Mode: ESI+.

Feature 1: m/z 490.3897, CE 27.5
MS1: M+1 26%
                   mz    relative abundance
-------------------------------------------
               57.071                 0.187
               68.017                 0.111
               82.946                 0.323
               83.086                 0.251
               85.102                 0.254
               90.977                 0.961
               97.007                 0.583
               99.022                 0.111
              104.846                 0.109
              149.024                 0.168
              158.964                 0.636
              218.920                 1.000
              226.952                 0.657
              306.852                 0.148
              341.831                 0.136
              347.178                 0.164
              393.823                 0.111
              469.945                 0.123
Small ions: 85.102 C6H13+, 83.086 C6H11+, 57.071 C4H9+. Formula: undetermined. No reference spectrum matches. Retention 7.1 min.

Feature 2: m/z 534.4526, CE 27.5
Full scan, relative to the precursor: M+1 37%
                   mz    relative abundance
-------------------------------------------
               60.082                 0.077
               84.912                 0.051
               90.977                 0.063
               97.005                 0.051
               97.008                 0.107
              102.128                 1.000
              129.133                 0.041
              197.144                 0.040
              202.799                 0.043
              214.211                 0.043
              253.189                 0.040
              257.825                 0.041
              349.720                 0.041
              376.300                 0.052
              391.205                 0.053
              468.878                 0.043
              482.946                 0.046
Small ions: 102.128 C6H16N+, 60.082 C3H10N+. Candidate ion formulas, none certain: C33H60NO4+ (31% of fragment height). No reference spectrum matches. Retention 6.7 min.

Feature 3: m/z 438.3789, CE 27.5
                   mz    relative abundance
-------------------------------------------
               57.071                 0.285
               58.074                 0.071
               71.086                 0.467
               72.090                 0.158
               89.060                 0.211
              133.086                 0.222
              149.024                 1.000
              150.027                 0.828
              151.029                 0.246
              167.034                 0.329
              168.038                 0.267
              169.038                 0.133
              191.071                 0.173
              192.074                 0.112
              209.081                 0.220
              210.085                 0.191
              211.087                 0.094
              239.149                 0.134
Small ions: 89.060 C4H9O2+, 71.086 C5H11+, 57.071 C4H9+. Often a marker: 89.060 (polyethylene glycol unit); isomers are possible. Formula: undetermined. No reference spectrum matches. The spectrum may be mixed. Retention 5.6 min.

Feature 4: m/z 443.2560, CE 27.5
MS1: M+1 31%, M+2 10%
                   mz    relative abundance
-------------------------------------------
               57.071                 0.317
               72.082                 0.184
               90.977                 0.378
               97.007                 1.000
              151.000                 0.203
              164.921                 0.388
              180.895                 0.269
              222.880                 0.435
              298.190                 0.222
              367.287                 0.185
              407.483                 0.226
Composition C25H40KO4+; not identified further. Another ion of the same compound would help confirm this. Much of the strong signal is not assigned to this ion. Retention 5.9 min.

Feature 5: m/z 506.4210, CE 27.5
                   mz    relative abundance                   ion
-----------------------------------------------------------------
               71.086                 0.041              C5H11+
               88.076                 0.180
               88.113                 1.000
               97.007                 0.074
               98.919                 0.041
              348.180                 0.060
              349.186                 0.065
              405.247                 0.046
Tentative composition C31H56NO4+. Confidence 0.73. The spectrum may be mixed. Retention 6.2 min.

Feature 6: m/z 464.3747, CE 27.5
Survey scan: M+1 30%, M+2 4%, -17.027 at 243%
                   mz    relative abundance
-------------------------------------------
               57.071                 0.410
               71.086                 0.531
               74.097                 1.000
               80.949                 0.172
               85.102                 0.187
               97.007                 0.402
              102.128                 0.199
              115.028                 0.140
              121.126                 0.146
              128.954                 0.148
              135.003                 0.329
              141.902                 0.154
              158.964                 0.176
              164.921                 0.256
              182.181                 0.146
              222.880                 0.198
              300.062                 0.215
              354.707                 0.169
Tentative composition C28H50NO4+. Much of the strong signal is not assigned to this ion. Retention 8.5 min.

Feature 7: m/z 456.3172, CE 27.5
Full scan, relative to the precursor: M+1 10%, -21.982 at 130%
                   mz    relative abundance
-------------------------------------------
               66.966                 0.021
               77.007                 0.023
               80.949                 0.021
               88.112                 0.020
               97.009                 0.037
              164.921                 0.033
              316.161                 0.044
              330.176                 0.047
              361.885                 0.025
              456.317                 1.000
Composition C27H44NaO4+; not identified further. What was isolated is the M+1 isotope of that ion. Retention 6.5 min.

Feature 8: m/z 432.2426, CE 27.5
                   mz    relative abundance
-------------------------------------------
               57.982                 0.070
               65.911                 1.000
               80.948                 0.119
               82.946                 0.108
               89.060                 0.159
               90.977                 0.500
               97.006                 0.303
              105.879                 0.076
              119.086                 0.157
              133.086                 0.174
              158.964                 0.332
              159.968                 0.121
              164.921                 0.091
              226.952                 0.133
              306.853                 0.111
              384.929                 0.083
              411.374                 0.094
Small ions: 119.086 C9H11+, 89.060 C4H9O2+. Often a marker: 89.060 (polyethylene glycol unit); isomers are possible. Formula: undetermined. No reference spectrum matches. Retention 5.7 min.

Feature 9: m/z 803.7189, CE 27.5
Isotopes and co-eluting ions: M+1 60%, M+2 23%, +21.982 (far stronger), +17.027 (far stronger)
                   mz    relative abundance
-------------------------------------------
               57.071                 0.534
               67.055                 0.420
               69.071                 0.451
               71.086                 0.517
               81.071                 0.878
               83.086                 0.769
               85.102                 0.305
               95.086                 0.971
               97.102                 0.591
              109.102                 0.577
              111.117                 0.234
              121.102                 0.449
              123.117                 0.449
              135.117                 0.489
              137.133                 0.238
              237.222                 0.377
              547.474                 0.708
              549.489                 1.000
Small ions: 137.133 C10H17+, 135.117 C10H15+, 123.117 C9H15+, 121.102 C9H13+, 111.117 C8H15+, 109.102 C8H13+, 97.102 C7H13+, 95.086 C7H11+, 85.102 C6H13+, 83.086 C6H11+, 81.071 C6H9+, 71.086 C5H11+, 69.071 C5H9+, 67.055 C5H7+, 57.071 C4H9+. Formula: undetermined. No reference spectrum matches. Retention 19.3 min.

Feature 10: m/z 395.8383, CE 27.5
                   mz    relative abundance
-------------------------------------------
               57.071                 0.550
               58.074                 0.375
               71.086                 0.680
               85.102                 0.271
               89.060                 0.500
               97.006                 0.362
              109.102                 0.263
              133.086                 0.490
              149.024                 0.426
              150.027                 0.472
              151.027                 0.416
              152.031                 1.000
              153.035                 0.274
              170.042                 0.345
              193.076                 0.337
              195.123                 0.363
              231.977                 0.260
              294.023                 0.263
Small ions: 109.102 C8H13+, 89.060 C4H9O2+, 85.102 C6H13+, 71.086 C5H11+, 57.071 C4H9+. Often a marker: 89.060 (polyethylene glycol unit); isomers are possible. Formula: undetermined. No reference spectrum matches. Retention 5.6 min.

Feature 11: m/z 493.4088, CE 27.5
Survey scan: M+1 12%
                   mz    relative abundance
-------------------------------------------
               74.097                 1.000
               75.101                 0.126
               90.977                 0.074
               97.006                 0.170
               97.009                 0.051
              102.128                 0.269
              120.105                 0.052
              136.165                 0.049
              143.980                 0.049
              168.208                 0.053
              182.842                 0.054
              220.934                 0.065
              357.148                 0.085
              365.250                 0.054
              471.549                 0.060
Tentative composition C30H54NO4+. What was isolated is the M+1 isotope of that ion. Confidence 0.81. Retention 6.3 min.

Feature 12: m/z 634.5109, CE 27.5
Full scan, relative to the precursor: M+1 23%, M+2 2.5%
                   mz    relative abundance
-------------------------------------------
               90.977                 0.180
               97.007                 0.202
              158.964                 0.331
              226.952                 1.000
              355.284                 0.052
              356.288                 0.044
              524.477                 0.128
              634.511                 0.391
Composition C37H70NaO6+; not identified further. What was isolated is the M+1 isotope of that ion. Retention 14.2 min.

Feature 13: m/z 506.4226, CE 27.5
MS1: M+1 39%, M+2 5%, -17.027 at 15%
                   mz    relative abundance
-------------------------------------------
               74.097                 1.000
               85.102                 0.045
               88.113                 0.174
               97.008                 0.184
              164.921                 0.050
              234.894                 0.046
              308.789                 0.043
Small ions: 88.113 C5H14N+, 74.097 C4H12N+. Candidate ion formulas, none certain: C31H56NO4+ (39% of fragment height). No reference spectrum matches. Retention 6.7 min.

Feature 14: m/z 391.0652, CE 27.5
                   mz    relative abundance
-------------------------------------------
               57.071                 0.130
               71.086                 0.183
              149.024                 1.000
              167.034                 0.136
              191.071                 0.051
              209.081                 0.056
Candidate ion formulas, none certain: C12H16N4O9P+ (96% of fragment height); C18H15O10+ (96% of fragment height). The first would be C12H15N4O9P as [M+H]+. Under C12H16N4O9P+: main product ions: 71.086 C5H11+, 57.071 C4H9+. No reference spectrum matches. The spectrum may be mixed. Retention 5.6 min.

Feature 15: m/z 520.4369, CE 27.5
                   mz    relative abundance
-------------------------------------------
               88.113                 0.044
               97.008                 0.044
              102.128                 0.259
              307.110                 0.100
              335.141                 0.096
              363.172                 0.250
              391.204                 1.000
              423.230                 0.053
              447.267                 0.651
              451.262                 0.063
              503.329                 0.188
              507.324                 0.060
Tentative composition C32H58NO4+. A better scan would help confirm this. Much of the strong signal is not assigned to this ion. The spectrum may be mixed. Retention 6.5 min.

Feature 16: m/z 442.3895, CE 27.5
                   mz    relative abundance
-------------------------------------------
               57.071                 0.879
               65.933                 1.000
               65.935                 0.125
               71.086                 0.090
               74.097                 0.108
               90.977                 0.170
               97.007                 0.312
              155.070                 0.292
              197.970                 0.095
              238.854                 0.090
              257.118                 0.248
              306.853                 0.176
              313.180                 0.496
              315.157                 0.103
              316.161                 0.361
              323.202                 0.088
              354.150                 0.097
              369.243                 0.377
Tentative composition C26H52NO4+. The spectrum may be mixed. Retention 6.7 min.

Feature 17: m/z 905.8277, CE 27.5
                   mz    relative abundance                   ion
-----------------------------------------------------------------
               74.097                 1.000             C4H12N+
               75.101                 0.092
               81.071                 0.097               C6H9+
               83.086                 0.077              C6H11+
               95.086                 0.137              C7H11+
               97.102                 0.057              C7H13+
              102.128                 0.189             C6H16N+
              109.102                 0.075              C8H13+
              135.117                 0.051             C10H15+
              575.505                 0.050           C37H67O4+
              597.485                 0.080         C34H65N2O6+
              601.519                 0.219         C34H69N2O6+
              603.535                 0.072
              623.502                 0.366         C36H67N2O6+
              625.516                 0.106         C36H69N2O6+
              629.551                 0.051         C36H73N2O6+
              649.511                 0.060
              651.534                 0.108         C38H71N2O6+
Tentative composition C56H109N2O6+. Another ion of the same compound would help confirm this. Confidence 0.70. The spectrum may be mixed. Retention 20.2 min.

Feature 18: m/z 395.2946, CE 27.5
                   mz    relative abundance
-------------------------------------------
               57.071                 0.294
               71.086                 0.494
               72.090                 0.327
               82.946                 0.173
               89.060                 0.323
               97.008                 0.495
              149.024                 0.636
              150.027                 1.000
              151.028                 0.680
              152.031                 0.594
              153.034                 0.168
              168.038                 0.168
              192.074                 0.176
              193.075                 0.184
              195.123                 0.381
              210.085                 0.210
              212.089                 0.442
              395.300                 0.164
Small ions: 89.060 C4H9O2+, 71.086 C5H11+, 57.071 C4H9+. Often a marker: 89.060 (polyethylene glycol unit); isomers are possible. Formula: undetermined. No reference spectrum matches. Retention 5.6 min.

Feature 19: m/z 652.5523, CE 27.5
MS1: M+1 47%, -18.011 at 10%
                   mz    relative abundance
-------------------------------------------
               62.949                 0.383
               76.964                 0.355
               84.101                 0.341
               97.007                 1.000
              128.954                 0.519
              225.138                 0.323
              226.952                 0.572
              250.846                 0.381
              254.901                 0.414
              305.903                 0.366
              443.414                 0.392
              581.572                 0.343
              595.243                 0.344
Reads as inorganic or metal-containing ion. Confidence 0.65. Retention 11.3 min.

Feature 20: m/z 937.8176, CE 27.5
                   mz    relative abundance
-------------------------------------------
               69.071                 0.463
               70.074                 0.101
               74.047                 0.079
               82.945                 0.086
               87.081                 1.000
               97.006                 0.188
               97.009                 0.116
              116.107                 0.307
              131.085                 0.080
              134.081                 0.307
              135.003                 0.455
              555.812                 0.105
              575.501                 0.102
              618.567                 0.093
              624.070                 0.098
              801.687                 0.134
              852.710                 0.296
Small ions: 134.081 C5H12NO3+, 131.085 C10H11+, 116.107 C6H14NO+, 87.081 C5H11O+, 69.071 C5H9+. Formula: undetermined. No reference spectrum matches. Retention 19.4 min.

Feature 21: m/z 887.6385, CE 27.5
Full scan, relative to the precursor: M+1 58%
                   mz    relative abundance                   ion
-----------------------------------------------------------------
              455.314                 1.000         C27H44NaO4+
Ion C54H88NaO8+, likely [2M+Na]+ of C27H44O4; structure open. Another ion of the same compound would help confirm this. Confidence 0.71. Retention 6.7 min.

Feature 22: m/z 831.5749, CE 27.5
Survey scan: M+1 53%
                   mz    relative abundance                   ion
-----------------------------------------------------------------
              301.141                 0.138         C16H22NaO4+
              413.267                 1.000         C24H38NaO4+
              441.298                 0.951         C26H42NaO4+
Ion C50H80NaO8+, likely [2M+Na]+ of C25H40O4; structure open. Class: Benzene and substituted derivatives. Another ion of the same compound would help confirm this. Confidence 0.85. Retention 6.2 min.

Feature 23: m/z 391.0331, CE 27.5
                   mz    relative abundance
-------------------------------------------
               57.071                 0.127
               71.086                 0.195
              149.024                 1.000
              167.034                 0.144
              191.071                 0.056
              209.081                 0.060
Small ions: 71.086 C5H11+, 57.071 C4H9+. Candidate ion formulas, none certain: C14H15O11S+ (96% of fragment height). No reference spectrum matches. The spectrum may be mixed. Retention 5.6 min.

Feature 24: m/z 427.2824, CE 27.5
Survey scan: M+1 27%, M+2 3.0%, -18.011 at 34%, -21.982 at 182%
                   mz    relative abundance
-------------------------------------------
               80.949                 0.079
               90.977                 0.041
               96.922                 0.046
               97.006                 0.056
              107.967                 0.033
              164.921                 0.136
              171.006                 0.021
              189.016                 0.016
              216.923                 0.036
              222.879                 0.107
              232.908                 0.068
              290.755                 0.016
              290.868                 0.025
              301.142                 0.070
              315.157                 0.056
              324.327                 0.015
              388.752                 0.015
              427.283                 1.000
Composition C25H40NaO4+; not identified further. Another ion of the same compound would help confirm this. Retention 5.9 min.

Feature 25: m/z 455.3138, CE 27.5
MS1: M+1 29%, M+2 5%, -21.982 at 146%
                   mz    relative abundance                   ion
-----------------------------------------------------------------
              171.006                 0.014
              189.016                 0.007           C8H6NaO4+
              315.157                 0.060         C17H24NaO4+
              329.173                 0.037         C18H26NaO4+
              455.314                 1.000 C27H44NaO4+ (precursor)
Ion C27H44NaO4+, likely [M+Na]+ of C27H44O4; structure open. Class: Benzene and substituted derivatives. Confidence 0.79. Retention 6.7 min.
Possible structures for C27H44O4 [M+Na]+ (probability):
- 0.43 2-O-decyl 1-O-nonyl benzene-1,2-dicarboxylate, CCCCCCCCCCOC(=O)c1ccccc1C(=O)OCCCCCCCCC
- 0.12 CC(C)CCCCCCCOC(=O)c1ccccc1C(=O)OCCCCCCC(C)C
- 0.04 1-O-decyl 2-O-(7-methyloctyl) benzene-1,2-dicarboxylate, CCCCCCCCCCOC(=O)c1ccccc1C(=O)OCCCCCCC(C)C
- 0.03 2-O-(8-methylnonyl) 1-O-nonyl benzene-1,2-dicarboxylate, CCCCCCCCCOC(=O)c1ccccc1C(=O)OCCCCCCCC(C)C
- 0.38 not listed

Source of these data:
Source: Homo sapiens
MS platform: Thermo Q Exactive Orbitrap
Run details: strain: TERT-hWA; method: hexane phase; reversed phase C18; positive mode; material: Adipocyte spheroids; treatment: adipogenic differentiation cocktail; extract: hexane phase; time: day 12
Study: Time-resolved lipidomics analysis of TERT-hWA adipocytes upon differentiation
